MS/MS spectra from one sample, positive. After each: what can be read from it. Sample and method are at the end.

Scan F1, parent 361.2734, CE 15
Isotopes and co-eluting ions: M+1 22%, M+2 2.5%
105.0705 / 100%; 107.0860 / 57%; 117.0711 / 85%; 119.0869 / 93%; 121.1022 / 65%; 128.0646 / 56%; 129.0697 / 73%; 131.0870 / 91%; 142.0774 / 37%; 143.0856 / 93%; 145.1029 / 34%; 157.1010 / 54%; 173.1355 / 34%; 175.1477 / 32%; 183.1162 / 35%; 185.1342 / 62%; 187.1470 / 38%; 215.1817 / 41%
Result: Best ion formula, uncertain: C23H37O3+. This scan alone may not settle the call. It comes off at 12.5 min.

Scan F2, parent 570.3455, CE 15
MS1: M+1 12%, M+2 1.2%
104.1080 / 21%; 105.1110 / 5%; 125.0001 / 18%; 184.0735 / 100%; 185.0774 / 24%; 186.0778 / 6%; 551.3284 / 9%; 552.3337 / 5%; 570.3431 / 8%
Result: Tentatively the lipid LPC 22:6 (C30H50NO7P, [M+H]+). The selected precursor is its M+2 isotope peak. It comes off at 12.6 min.

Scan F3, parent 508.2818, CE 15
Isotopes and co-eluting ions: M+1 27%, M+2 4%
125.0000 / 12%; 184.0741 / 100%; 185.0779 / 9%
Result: Best ion formula, uncertain: C27H43NO6P+. This ion alone may not settle the call. It comes off at 12.6 min.
Annotated peaks: m/z 125.0000 C2H6O4P+ | m/z 184.0741 C5H15NO4P+

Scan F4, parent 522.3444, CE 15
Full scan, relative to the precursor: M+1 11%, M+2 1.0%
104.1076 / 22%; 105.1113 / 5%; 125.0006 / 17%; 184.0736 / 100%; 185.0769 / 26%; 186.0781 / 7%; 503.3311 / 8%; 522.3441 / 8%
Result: Likely the lipid LPC 18:2 (C26H50NO7P, [M+H]+). The selected precursor is its M+2 isotope peak. It comes off at 12.6 min.

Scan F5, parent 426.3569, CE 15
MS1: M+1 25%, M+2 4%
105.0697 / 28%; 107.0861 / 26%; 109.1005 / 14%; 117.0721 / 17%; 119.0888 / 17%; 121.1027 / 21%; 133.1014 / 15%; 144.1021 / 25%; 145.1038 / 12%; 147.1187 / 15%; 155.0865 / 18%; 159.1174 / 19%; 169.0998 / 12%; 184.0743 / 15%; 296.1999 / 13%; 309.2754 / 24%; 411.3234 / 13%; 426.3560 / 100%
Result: Formula candidates: C25H48NO4+ 0.70. The first would be C25H47NO4 as [M+H]+. Assuming C25H48NO4+: fragment formulas: 159.1174 C12H15+, 155.0865 C12H11+, 144.1021 C7H14NO2+, 133.1014 C10H13+, 107.0861 C8H11+, 105.0697 C8H9+. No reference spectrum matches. It comes off at 12.6 min.

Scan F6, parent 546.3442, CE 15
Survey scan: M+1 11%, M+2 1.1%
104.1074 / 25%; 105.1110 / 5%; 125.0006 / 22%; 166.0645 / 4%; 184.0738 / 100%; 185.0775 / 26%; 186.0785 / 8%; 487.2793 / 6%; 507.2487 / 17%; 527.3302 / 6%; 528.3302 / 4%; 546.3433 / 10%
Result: Likely the lipid LPC 20:4 (C28H50NO7P, [M+H]+). The selected precursor is its M+2 isotope peak. It comes off at 12.6 min.

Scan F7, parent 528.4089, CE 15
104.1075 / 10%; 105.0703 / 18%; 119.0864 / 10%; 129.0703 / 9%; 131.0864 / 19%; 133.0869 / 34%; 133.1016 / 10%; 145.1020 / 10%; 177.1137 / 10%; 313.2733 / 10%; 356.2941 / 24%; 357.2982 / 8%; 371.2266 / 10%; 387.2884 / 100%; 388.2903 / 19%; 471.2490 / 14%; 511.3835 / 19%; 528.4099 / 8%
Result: Ion formula C26H58NO9+; adduct and structure open. This scan alone may not settle the call. Some main peaks are unassigned, so the spectrum may be mixed. The spectrum may be mixed. It comes off at 12.7 min.

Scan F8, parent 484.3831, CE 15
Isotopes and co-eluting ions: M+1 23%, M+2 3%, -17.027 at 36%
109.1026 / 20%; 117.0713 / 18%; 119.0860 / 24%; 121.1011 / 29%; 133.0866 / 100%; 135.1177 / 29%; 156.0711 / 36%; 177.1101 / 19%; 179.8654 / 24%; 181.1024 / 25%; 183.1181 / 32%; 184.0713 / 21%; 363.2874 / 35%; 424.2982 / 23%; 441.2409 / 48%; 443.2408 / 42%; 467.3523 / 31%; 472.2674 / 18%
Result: Ion formula C24H54NO8+; adduct and structure open. This scan alone may not settle the call. Some main peaks are unassigned, so the spectrum may be mixed. It comes off at 12.7 min.

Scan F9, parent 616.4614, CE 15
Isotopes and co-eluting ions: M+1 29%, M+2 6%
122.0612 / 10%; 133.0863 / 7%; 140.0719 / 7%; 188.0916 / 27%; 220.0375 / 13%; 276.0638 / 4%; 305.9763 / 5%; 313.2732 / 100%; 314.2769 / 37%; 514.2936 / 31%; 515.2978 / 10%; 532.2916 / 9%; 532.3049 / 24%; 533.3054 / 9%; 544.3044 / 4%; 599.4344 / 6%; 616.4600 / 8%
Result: Ion formula C30H66NO11+; adduct and structure open. This scan alone may not settle the call. It comes off at 12.7 min.
Annotated peaks: m/z 133.0863 C6H13O3+ | m/z 188.0916 C8H14NO4+ | m/z 313.2732 C19H37O3+ | m/z 616.4600 C30H66NO11+ (precursor)

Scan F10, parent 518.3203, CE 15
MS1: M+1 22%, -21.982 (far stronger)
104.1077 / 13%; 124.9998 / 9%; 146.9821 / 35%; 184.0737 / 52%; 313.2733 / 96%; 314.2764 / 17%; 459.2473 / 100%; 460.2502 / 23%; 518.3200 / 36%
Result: Ion formula C24H50NNaO7P+; adduct and structure open. It comes off at 12.8 min.
Annotated peaks: m/z 104.1077 C5H14NO+ | m/z 146.9821 C2H5NaO4P+ | m/z 313.2733 C19H37O3+ | m/z 518.3200 C24H50NNaO7P+ (precursor)

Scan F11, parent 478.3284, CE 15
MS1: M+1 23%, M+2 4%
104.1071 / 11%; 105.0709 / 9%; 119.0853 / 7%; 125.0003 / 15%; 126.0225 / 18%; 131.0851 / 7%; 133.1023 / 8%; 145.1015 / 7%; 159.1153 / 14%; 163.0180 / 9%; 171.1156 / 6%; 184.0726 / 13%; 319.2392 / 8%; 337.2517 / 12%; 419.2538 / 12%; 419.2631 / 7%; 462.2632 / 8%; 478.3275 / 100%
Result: Fragments with one fitting formula: 145.1015 C11H13+, 133.1023 C10H13+, 119.0853 C9H11+, 105.0709 C8H9+, 104.1071 C5H14NO+. Possible markers: 104.1071 (choline). No formula scored well. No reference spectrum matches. It comes off at 12.8 min.

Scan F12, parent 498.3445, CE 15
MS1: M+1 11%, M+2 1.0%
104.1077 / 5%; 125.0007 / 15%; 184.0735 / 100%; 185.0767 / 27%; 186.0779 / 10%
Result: Ion formula C24H51NO7P+; adduct and structure open. The selected precursor is its M+2 isotope peak. It comes off at 12.8 min.

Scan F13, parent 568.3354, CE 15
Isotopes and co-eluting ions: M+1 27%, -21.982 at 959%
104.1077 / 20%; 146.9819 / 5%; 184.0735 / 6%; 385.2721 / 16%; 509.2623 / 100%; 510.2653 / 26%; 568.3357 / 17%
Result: Best ion formula, uncertain: C28H52NNaO7P+. It comes off at 12.8 min.

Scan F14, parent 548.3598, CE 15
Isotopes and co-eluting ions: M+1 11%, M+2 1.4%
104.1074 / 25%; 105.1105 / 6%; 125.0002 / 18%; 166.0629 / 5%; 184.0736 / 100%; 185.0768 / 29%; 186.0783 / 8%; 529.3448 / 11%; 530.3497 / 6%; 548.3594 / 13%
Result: Best ion formula, uncertain: C28H53NO7P+. The selected precursor is its M+2 isotope peak. It comes off at 12.8 min.

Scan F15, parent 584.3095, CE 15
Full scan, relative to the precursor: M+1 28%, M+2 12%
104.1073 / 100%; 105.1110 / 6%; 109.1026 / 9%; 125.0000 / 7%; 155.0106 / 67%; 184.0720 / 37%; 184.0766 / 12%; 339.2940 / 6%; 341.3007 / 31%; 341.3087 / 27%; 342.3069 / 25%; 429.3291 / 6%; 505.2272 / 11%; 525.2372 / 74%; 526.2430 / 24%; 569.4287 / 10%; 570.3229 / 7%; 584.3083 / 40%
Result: Tentatively the lipid LPC 20:3 (C28H52NO7P, [M+K]+). This ion alone may not settle the call. It comes off at 12.8 min.
Annotated peaks: m/z 104.1073 C5H14NO+ | m/z 184.0766 C12H10NO+ | m/z 341.3087 C24H39N+• | m/z 525.2372 C25H43KO7P+ (C3H9N lost) | m/z 584.3083 C28H52KNO7P+ (precursor)

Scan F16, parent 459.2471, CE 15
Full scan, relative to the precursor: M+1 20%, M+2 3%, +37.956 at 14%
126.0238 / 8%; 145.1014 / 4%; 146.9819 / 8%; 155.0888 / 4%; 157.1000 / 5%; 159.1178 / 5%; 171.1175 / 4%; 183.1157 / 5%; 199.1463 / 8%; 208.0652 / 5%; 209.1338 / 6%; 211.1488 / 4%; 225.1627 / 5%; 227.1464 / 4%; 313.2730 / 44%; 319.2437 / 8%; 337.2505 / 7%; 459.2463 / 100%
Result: Fragments with one fitting formula: 171.1175 C13H15+, 159.1178 C12H15+, 145.1014 C11H13+. No formula scored well. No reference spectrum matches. It comes off at 12.9 min.

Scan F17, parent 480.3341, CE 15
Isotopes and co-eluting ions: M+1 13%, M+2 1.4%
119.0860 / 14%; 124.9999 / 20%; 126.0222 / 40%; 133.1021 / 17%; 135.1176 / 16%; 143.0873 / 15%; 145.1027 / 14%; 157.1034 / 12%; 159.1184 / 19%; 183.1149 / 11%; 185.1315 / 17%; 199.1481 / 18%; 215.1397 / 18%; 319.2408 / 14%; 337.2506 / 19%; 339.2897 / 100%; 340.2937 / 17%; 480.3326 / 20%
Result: Fragments with one fitting formula: 135.1176 C10H15+, 133.1021 C10H13+, 119.0860 C9H11+. No formula scored well. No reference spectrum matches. It comes off at 12.9 min.

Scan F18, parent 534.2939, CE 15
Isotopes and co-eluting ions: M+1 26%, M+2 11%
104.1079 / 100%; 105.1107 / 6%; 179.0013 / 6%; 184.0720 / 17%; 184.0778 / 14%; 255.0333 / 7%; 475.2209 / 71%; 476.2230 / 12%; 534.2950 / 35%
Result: Likely the lipid LPC 16:0 (C24H50NO7P, [M+K]+). It comes off at 12.9 min.
Annotated peaks: m/z 104.1079 C5H14NO+ | m/z 534.2950 C24H50KNO7P+ (precursor)

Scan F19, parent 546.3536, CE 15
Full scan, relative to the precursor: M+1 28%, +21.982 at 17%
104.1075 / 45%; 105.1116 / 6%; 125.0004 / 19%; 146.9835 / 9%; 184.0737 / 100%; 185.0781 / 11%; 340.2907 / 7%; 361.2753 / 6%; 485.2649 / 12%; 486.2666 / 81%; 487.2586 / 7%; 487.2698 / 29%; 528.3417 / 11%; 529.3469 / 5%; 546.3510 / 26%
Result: Best ion formula, uncertain: C26H54NNaO7P+. This spectrum alone may not be enough to confirm it. It comes off at 13.0 min.
Annotated peaks: m/z 104.1075 C5H14NO+ | m/z 361.2753 C23H37O3+ (C3H17NNaO4P lost) | m/z 528.3417 C26H52NNaO6P+ (H2O lost) | m/z 546.3510 C26H54NNaO7P+ (precursor)

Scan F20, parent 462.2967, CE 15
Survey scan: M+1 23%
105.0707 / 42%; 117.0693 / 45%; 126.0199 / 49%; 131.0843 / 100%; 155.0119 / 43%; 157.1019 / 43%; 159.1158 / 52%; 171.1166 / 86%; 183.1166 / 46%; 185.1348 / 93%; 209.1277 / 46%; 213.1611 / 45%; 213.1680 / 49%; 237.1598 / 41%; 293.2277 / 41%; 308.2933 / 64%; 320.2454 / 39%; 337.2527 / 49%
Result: Best ion formula, uncertain: C23H45NO6P+. This ion alone may not settle the call. It comes off at 13.0 min.

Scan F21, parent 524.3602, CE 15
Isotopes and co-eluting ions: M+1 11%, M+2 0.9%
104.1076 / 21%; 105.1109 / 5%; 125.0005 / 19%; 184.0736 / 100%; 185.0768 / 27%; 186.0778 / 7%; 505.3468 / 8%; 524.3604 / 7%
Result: Best ion formula, uncertain: C26H53NO7P+. The selected precursor is its M+2 isotope peak. It comes off at 13.0 min.

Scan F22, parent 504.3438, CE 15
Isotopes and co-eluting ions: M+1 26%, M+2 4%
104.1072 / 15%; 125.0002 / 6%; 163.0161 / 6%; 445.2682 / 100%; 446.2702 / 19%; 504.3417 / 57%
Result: Tentatively the lipid LPC O-16:0 (C24H52NO6P, [M+Na]+). It comes off at 13.0 min.
Annotated peaks: m/z 104.1072 C5H14NO+ | m/z 445.2682 C21H43NaO6P+ (C3H9N lost) | m/z 504.3417 C24H52NNaO6P+ (precursor)

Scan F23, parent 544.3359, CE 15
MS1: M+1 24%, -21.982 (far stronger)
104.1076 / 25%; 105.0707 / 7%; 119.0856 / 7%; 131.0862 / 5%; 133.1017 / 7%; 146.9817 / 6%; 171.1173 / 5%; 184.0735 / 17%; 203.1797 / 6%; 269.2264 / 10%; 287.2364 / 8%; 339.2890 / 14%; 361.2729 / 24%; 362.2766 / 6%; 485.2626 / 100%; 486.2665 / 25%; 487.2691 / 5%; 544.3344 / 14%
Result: Ion formula C26H52NNaO7P+; adduct and structure open. It comes off at 13.0 min.

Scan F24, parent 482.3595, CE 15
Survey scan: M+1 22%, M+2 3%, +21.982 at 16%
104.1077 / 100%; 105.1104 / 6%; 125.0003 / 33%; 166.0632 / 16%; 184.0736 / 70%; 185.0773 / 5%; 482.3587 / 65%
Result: Formula candidates: C24H53NO6P+ 0.85. The first would be C24H52NO6P as [M+H]+. Assuming C24H53NO6P+: main product ions: 184.0736 C5H15NO4P+, 166.0632 C5H13NO3P+, 125.0003 C2H6O4P+, 104.1077 C5H14NO+. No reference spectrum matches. It comes off at 13.1 min.

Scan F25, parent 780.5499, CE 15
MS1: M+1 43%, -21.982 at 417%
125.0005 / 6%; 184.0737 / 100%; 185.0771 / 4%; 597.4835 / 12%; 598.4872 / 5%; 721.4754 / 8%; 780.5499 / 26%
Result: Best ion formula, uncertain: C42H80NNaO8P+. It comes off at 13.1 min.

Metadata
Mass spectrometer: Waters SYNAPT G2-S
